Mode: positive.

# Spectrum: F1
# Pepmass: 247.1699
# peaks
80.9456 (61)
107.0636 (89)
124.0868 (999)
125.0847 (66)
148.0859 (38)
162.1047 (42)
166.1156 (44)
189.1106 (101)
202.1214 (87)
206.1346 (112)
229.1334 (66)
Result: Tentative composition C16H23O2+. A better scan would help confirm this. RT = 9.9 min

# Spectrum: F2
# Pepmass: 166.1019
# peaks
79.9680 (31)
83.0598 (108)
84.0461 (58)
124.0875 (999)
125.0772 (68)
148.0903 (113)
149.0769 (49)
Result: Mass differences fit H2O to 148.0903. RT = 9.9 min

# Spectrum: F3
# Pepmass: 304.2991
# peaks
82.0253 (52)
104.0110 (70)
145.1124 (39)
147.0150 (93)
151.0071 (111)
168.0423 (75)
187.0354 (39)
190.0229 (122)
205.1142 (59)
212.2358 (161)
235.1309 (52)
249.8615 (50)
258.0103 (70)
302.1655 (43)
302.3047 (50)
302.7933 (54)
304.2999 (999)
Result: Tentative composition C21H38N+. RT = 9.9 min

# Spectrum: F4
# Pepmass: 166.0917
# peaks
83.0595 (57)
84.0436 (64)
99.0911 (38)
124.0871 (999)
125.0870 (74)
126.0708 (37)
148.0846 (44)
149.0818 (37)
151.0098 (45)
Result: Unassigned. RT = 9.9 min

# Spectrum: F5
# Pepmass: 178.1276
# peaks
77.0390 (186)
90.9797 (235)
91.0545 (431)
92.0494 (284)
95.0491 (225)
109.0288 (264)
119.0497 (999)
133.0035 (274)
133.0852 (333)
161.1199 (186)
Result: No confident match or formula. RT = 10.0 min

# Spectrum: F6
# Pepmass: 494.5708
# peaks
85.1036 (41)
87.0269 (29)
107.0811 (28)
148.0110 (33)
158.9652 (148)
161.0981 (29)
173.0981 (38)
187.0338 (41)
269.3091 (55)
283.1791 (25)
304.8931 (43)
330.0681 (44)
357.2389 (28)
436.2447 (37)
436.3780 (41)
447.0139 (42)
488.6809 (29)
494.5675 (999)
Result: Fragments with one fitting formula: 107.0811 C3H11N2O2+. RT = 10.1 min

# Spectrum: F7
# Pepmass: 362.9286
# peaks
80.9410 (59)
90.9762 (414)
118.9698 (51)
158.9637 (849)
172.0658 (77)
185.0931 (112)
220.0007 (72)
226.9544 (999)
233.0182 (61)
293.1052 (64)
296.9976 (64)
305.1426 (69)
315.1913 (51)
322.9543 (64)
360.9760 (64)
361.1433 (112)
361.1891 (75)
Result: Reads as inorganic or metal-containing ion. Estimated probability 0.80. RT = 10.1 min

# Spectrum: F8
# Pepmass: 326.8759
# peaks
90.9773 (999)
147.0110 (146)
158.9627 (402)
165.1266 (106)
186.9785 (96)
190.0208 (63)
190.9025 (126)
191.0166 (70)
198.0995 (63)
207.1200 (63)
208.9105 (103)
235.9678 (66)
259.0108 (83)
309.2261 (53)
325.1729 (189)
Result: Reads as inorganic or metal-containing ion. Estimated probability 0.80. RT = 10.1 min

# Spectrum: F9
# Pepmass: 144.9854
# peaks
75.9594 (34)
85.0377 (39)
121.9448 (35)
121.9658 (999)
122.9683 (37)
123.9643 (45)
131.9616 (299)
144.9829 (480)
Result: Reads as inorganic or metal-containing ion. A better scan would help confirm this. Estimated probability 0.77. RT = 10.2 min

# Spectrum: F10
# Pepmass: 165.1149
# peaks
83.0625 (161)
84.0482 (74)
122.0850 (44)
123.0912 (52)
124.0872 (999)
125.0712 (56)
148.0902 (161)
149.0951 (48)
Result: Fragments with one fitting formula: 123.0912 C7H11N2+. RT = 10.2 min

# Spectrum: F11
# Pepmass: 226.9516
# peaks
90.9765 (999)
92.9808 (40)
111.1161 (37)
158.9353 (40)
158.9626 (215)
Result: Likely salt cluster ion: C3HO4F3Na3+. Estimated probability 0.97. RT = 10.2 min

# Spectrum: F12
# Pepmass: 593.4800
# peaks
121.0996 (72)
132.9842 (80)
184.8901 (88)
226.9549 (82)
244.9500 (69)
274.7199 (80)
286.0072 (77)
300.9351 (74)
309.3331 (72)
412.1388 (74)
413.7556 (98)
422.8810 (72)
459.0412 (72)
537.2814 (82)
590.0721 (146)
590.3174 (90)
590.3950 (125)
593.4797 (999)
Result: Tentative composition C36H65O6+. A better scan would help confirm this. RT = 10.3 min

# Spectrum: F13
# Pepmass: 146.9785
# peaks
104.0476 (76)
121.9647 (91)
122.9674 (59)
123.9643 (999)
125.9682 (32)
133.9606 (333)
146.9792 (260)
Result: Reads as inorganic or metal-containing ion. Estimated probability 0.80. RT = 10.3 min

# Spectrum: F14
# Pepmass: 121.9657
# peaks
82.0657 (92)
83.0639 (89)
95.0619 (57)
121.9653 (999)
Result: Reads as inorganic or metal-containing ion. A better scan would help confirm this. Estimated probability 0.60. RT = 10.3 min

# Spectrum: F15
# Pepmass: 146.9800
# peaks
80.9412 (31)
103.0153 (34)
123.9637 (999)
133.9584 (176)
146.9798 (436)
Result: Reads as inorganic or metal-containing ion. Estimated probability 0.80. RT = 10.3 min

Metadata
Species: Homo sapiens
Mass spectrometer: maXis impact HD
Extract: 90% ethanol-water
Material: stool (fecal swab)
Method: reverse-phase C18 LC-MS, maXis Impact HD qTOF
Study: American Gut Phase 1 - Metabolomics
